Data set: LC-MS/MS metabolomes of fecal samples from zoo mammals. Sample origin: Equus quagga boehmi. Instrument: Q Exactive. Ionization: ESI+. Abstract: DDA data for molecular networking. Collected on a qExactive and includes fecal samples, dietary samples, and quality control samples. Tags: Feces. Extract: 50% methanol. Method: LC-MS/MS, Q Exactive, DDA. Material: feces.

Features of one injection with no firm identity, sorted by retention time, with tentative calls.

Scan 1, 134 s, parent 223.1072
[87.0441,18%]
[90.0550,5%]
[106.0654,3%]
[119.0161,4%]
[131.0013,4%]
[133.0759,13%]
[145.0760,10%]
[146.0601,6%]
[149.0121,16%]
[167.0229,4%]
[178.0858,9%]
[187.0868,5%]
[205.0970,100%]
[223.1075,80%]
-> C11H15N2O3+; most likely C11H14N2O3 as [M+H]+. No structure assigned. A better scan would help confirm this. Estimated probability 0.74.
Peak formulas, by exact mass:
- 87.0441 C4H7O2+
- 90.0550 C3H8NO2+
- 133.0759 C8H9N2+ (C3H6O3 lost)
- 145.0760 C9H9N2+ (C2H6O3 lost)
- 146.0601 C9H8NO+ (C2H7NO2 lost)
- 178.0858 C10H12NO2+ (CH3NO lost)
- 187.0868 C11H11N2O+ (2 H2O lost)
- 205.0970 C11H13N2O2+ (H2O lost)
- 223.1075 C11H15N2O3+ (precursor)

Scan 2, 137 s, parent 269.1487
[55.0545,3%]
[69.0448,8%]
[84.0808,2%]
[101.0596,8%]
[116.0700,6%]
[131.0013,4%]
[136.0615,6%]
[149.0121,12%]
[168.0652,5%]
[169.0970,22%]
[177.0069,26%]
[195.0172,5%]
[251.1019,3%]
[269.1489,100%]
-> Small ions: 169.0970 C8H13N2O2+, 136.0615 C5H6N5+, 116.0700 C5H10NO2+, 101.0596 C5H9O2+, 84.0808 C5H10N+, 69.0448 C3H5N2+, 55.0545 C4H7+. Possible markers: 136.0615 (protonated adenine).

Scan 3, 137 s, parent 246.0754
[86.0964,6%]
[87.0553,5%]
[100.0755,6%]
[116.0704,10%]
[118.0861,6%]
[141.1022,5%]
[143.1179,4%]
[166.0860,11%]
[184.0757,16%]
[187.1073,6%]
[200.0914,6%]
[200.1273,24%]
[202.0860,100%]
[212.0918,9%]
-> Formula candidates: C13H12NO4+ 0.49. Mass differences fit CO2 to 202.0860. Small ions: 118.0861 C5H12NO2+, 116.0704 C5H10NO2+, 100.0755 C5H10NO+, 86.0964 C5H12N+.

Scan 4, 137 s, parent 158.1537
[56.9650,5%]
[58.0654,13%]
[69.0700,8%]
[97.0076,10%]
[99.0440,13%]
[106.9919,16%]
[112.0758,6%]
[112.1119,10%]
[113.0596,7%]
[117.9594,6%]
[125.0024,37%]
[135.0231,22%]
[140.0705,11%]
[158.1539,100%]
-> Ion formula probably C9H20NO+. A better scan would help confirm this.

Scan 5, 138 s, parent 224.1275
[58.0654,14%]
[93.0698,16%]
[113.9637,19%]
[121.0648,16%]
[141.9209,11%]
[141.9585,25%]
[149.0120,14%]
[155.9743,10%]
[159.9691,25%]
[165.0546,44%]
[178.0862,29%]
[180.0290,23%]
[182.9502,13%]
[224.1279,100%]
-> Composition C12H18NO3+; not identified further. A better scan would help confirm this.

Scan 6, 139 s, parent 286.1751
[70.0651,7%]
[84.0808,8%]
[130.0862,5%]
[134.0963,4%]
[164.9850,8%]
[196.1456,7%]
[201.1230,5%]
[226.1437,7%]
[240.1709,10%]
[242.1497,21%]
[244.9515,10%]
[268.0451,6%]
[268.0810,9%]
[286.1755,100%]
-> [M+H]+ of C13H23N3O4; a weak lead is Ala-Pro-Val, CC(N)C(=O)N1CCCC1C(=O)NC(C(=O)O)C(C)C or something close to it. A better scan would help confirm this. Estimated probability 0.61.
Peak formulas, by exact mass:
- 70.0651 C4H8N+
- 84.0808 C5H10N+
- 130.0862 C6H12NO2+
- 134.0963 C9H12N+
- 201.1230 C9H17N2O3+ (C4H7NO lost)
- 226.1437 C12H20NO3+ (CH4N2O lost)
- 240.1709 C12H22N3O2+ (CH2O2 lost)
- 242.1497 C11H20N3O3+ (C2H4O lost)
- 286.1755 C13H24N3O4+ (precursor)
Structure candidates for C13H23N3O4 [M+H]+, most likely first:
- Ala-Pro-Val, CC(N)C(=O)N1CCCC1C(=O)NC(C(=O)O)C(C)C, p=0.61
- other, p=0.39

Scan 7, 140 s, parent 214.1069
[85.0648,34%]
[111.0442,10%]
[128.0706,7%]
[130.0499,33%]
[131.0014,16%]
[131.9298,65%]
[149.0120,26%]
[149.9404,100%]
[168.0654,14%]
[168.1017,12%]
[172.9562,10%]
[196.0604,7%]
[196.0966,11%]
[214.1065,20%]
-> Composition C10H16NO4+; not identified further. Possibly formed in the source. Much of the strong signal is not assigned to this ion.

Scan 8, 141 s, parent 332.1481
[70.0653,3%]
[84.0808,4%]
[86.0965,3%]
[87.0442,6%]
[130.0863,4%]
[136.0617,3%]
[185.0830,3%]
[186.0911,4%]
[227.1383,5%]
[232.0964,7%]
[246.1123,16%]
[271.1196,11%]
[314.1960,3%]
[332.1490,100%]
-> Ion formula probably C18H22NO5+. A better scan would help confirm this. Estimated probability 0.79.
Peak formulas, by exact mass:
- 70.0653 C4H8N+
- 84.0808 C5H10N+
- 86.0965 C5H12N+
- 87.0442 C4H7O2+
- 130.0863 C6H12NO2+
- 185.0830 C12H11NO+•
- 186.0911 C12H12NO+
- 232.0964 C13H14NO3+
- 246.1123 C14H16NO3+ (C4H6O2 lost)
- 271.1196 C16H17NO3+•
- 332.1490 C18H22NO5+ (precursor)
